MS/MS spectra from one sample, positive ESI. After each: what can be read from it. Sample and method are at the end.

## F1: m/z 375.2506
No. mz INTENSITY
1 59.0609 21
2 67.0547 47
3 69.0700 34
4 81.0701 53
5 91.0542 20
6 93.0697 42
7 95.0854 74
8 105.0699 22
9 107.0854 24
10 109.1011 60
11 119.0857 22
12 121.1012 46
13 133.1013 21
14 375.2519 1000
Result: A weak lead: FA 20:3;O2 methyl ester, C21H36O4, [M+Na]+. (p = 0.52). It comes off at 264 s.
Assigned peaks: 67.0547 C5H7+ | 69.0700 C5H9+ | 81.0701 C6H9+ | 91.0542 C7H7+ | 93.0697 C7H9+ | 95.0854 C7H11+ | 105.0699 C8H9+ | 107.0854 C8H11+ | 109.1011 C8H13+ | 119.0857 C9H11+ | 121.1012 C9H13+ | 133.1013 C10H13+ | 375.2519 precursor

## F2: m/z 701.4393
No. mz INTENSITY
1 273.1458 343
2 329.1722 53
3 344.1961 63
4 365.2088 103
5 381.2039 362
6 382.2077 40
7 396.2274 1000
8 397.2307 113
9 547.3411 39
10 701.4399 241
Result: Ranked ion formulas (unconfirmed): C43H56F3N4O+ (100% of fragment height). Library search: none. It comes off at 263 s.

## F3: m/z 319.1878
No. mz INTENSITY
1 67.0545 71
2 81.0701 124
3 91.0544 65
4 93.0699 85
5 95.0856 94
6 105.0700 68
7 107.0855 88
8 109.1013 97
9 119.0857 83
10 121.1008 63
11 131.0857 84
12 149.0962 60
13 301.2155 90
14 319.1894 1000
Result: Ion formula probably C17H28NaO4+. (p = 0.50). It comes off at 260 s.
Assigned peaks: 67.0545 C5H7+ | 81.0701 C6H9+ | 91.0544 C7H7+ | 93.0699 C7H9+ | 95.0856 C7H11+ | 105.0700 C8H9+ | 107.0855 C8H11+ | 109.1013 C8H13+ | 119.0857 C9H11+ | 121.1008 C9H13+ | 131.0857 C10H11+ | 149.0962 C10H13O+ | 319.1894 precursor

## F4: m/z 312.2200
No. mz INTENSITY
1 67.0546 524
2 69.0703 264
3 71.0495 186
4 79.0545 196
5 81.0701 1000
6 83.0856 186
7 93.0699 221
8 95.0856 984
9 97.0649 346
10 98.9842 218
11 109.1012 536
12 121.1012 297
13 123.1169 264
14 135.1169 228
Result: By mass alone: 135.1169 C10H15+, 123.1169 C9H15+, 121.1012 C9H13+, 109.1012 C8H13+, 95.0856 C7H11+, 93.0699 C7H9+, 83.0856 C6H11+, 81.0701 C6H9+, 79.0545 C6H7+, 71.0495 C4H7O+, 69.0703 C5H9+, 67.0546 C5H7+. Formula: undetermined. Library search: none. It comes off at 259 s.

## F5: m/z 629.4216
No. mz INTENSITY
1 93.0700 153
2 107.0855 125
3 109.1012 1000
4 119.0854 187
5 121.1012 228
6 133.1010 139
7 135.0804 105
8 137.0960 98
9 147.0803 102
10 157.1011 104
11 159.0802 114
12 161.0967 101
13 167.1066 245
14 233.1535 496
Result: Ion C41H57O5+, likely [M+H]+ of C41H56O5; structure open. (p = 0.70). It comes off at 266 s.
Assigned peaks: 93.0700 C7H9+ | 107.0855 C8H11+ | 109.1012 C8H13+ | 119.0854 C9H11+ | 121.1012 C9H13+ | 133.1010 C10H13+ | 135.0804 C9H11O+ | 137.0960 C9H13O+ | 147.0803 C10H11O+ | 157.1011 C12H13+ | 159.0802 C11H11O+ | 161.0967 C11H13O+ | 167.1066 C10H15O2+ | 233.1535 C15H21O2+

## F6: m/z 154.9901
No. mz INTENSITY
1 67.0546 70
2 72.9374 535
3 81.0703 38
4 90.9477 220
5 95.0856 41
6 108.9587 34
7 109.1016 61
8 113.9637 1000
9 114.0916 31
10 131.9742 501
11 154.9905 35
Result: Likely inorganic or metal-containing ion. (p = 0.80). It comes off at 273 s.

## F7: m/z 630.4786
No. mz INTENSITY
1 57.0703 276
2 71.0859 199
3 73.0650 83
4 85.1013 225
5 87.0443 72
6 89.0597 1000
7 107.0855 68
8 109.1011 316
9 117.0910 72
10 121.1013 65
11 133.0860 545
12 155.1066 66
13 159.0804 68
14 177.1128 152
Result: Tentatively CCCCCCCCCCCOCCOCCOCCOCCOCCOCCOCCOCCOCCOCCO or a related isomer (C31H64O11, [M+NH4]+). (p = 0.58). It comes off at 277 s.
Ranked candidates for C31H64O11 [M+NH4]+: CCCCCCCCCCCOCCOCCOCCOCCOCCOCCOCCOCCOCCOCCO: 0.58 | none of these: 0.42
Assigned peaks: 57.0703 C4H9+ | 71.0859 C5H11+ | 73.0650 C4H9O+ | 85.1013 C6H13+ | 87.0443 C4H7O2+ | 89.0597 C4H9O2+ | 107.0855 C8H11+ | 109.1011 C8H13+ | 117.0910 C6H13O2+ | 121.1013 C9H13+ | 133.0860 C6H13O3+ | 155.1066 C9H15O2+ | 159.0804 C11H11O+ | 177.1128 C8H17O4+

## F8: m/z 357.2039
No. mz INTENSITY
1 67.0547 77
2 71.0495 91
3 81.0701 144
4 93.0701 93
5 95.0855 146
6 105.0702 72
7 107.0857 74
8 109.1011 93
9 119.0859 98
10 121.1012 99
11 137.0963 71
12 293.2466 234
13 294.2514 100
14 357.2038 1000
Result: Ion C20H30NaO4+, likely [M+Na]+ of C20H30O4; structure open. (p = 0.92). It comes off at 261 s.
Assigned peaks: 67.0547 C5H7+ | 71.0495 C4H7O+ | 81.0701 C6H9+ | 93.0701 C7H9+ | 95.0855 C7H11+ | 105.0702 C8H9+ | 107.0857 C8H11+ | 109.1011 C8H13+ | 119.0859 C9H11+ | 121.1012 C9H13+ | 137.0963 C9H13O+ | 357.2038 precursor

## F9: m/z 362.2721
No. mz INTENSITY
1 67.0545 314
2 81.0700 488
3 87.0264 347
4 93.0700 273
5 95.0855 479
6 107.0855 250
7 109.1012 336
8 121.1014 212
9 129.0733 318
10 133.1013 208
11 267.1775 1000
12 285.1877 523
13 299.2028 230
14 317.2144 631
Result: Ion C19H40NO3S+, likely [M+NH4]+ of C19H36O3S; structure open. (p = 0.78). It comes off at 269 s.
Assigned peaks: 67.0545 C5H7+ | 81.0700 C6H9+ | 87.0264 C4H7S+ | 93.0700 C7H9+ | 95.0855 C7H11+ | 107.0855 C8H11+ | 109.1012 C8H13+ | 121.1014 C9H13+ | 129.0733 C7H13S+ | 133.1013 C10H13+ | 267.1775 C16H27OS+ | 285.1877 C16H29O2S+ | 299.2028 C17H31O2S+ | 317.2144 C17H33O3S+

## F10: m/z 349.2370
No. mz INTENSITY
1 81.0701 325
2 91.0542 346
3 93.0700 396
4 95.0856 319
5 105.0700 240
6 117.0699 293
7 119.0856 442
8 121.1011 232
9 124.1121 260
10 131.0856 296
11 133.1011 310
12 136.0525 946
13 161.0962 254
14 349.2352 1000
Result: Composition C21H33O4+; not identified further. This scan alone may not settle the call. (p = 0.97). It comes off at 264 s.
Assigned peaks: 81.0701 C6H9+ | 91.0542 C7H7+ | 93.0700 C7H9+ | 95.0856 C7H11+ | 105.0700 C8H9+ | 117.0699 C9H9+ | 119.0856 C9H11+ | 121.1011 C9H13+ | 131.0856 C10H11+ | 133.1011 C10H13+ | 136.0525 C8H8O2+• | 161.0962 C11H13O+ | 349.2352 precursor

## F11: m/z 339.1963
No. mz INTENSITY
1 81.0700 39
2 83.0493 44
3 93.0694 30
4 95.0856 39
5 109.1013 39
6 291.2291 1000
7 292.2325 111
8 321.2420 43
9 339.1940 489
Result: Ion formula probably C22H27O3+. This scan alone may not settle the call. Some main peaks are unassigned, so the spectrum may be mixed. It comes off at 269 s.

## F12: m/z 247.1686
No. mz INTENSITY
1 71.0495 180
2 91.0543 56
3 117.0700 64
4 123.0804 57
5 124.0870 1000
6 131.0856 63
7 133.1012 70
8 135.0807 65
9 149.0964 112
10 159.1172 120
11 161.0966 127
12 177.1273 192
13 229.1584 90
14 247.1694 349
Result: Composition C16H23O2+; not identified further. It comes off at 268 s.

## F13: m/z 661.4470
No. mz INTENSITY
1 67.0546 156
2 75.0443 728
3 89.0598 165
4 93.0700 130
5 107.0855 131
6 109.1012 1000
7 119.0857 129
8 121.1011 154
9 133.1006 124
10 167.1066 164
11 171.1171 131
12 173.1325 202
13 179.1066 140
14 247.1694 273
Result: Tentatively CCOOC1CC(C)(C)C(=C=CC(C)=CC=CC(C)=CC=CC=C(C)C=CC=C(C)C(=O)CC23OC2(C)CC(O)CC3(C)C)C(C)(O)C1 or a related isomer (C42H60O6, [M+H]+). (p = 0.50). It comes off at 266 s.
Ranked candidates for C42H60O6 [M+H]+: CC(=O)OC1CC(C)(C)C(=CCC(C)=CC=CC(C)=CC=CC=C(C)C=CC=C(C)C(=O)CC23OC2(C)CC(O)CC3(C)C)C(C)(O)C1: 0.26 | CCOOC1CC(C)(C)C(=C=CC(C)=CC=CC(C)=CC=CC=C(C)C=CC=C(C)C(=O)CC23OC2(C)CC(O)CC3(C)C)C(C)(O)C1: 0.03 | none of these: 0.71
Assigned peaks: 67.0546 C5H7+ | 75.0443 C3H7O2+ | 93.0700 C7H9+ | 107.0855 C8H11+ | 109.1012 C8H13+ | 119.0857 C9H11+ | 121.1011 C9H13+ | 133.1006 C10H13+ | 167.1066 C10H15O2+ | 171.1171 C13H15+ | 173.1325 C13H17+ | 179.1066 C11H15O2+ | 247.1694 C16H23O2+

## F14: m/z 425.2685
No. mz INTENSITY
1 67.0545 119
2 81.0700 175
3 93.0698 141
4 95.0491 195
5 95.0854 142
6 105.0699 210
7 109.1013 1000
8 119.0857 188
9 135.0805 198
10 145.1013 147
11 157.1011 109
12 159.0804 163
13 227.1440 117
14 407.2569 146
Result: Tentatively Apo-10a(2)-fucoxanthinal, CC(C=CC=O)=CC=CC=C(C)C=CC=C(C)C(=O)CC12OC1(C)CC(O)CC2(C)C or a related isomer (C27H36O4, [M+H]+). Class: Prenol lipids. (p = 0.51). It comes off at 263 s.
Ranked candidates for C27H36O4 [M+H]+: Apo-10a(2)-fucoxanthinal, CC(C=CC=O)=CC=CC=C(C)C=CC=C(C)C(=O)CC12OC1(C)CC(O)CC2(C)C: 0.40 | CC(C=CC=O)=CC=CC=C(C)C=CC=C(C)C(=O)CC(=O)C1(C)CC(O)CC1(C)C (in silico): 0.05 | none of these: 0.55
Assigned peaks: 67.0545 C5H7+ | 81.0700 C6H9+ | 93.0698 C7H9+ | 95.0491 C6H7O+ | 95.0854 C7H11+ | 105.0699 C8H9+ | 109.1013 C8H13+ | 119.0857 C9H11+ | 135.0805 C9H11O+ | 145.1013 C11H13+ | 157.1011 C12H13+ | 159.0804 C11H11O+ | 227.1440 C16H19O+ | 407.2569 C27H35O3+

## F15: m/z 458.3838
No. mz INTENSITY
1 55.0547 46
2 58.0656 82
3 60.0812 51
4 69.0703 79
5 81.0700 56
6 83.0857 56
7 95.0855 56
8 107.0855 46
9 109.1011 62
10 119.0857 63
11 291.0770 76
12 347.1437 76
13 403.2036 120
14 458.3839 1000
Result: Ion formula probably C26H52NO5+. This scan alone may not settle the call. (p = 0.81). It comes off at 267 s.
Assigned peaks: 55.0547 C4H7+ | 58.0656 C3H8N+ | 60.0812 C3H10N+ | 69.0703 C5H9+ | 81.0700 C6H9+ | 83.0857 C6H11+ | 95.0855 C7H11+ | 107.0855 C8H11+ | 109.1011 C8H13+ | 119.0857 C9H11+ | 458.3839 precursor

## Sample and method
Source given for the study: environmental samples
Mass spectrometer: Q Exactive
Preparation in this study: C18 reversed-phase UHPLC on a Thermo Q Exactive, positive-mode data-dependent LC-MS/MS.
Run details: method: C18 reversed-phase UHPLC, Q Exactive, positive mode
Dataset: EMP 500 Metabolomics
